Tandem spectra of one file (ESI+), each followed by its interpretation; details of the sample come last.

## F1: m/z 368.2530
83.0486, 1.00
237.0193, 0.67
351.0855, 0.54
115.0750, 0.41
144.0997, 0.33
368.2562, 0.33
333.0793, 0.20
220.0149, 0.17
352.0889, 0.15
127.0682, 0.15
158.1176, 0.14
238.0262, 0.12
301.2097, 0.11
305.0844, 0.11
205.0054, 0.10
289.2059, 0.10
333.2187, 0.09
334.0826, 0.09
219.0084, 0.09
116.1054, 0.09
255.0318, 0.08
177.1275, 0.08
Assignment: Ion formula probably C19H34N3O4+. RT = 213 s

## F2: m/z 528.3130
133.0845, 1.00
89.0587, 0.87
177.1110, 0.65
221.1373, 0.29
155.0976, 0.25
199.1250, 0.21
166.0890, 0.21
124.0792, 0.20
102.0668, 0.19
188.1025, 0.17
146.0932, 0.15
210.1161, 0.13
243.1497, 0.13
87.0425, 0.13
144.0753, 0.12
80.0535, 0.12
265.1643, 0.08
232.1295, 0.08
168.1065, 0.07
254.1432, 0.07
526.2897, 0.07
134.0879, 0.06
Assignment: By mass alone: 89.0587 C4H9O2+, 87.0425 C4H7O2+. RT = 237 s

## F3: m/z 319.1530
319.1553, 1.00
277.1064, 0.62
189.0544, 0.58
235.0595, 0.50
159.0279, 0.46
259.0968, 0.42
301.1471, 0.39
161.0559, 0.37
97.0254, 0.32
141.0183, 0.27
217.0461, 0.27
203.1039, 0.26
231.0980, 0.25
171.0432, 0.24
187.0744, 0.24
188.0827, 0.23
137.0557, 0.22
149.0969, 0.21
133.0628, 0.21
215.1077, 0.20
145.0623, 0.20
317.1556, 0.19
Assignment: Precursor loses C3H6 to 277.1064. RT = 250 s

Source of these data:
Organism or sample type: Homo sapiens
Instrument: maXis
Study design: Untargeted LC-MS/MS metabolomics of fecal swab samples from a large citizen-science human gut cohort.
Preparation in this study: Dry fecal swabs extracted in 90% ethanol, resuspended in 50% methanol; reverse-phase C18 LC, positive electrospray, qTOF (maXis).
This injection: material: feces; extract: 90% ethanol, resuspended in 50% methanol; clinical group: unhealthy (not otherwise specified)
Project: AmericanGut3K dataset
Keywords: Fecal
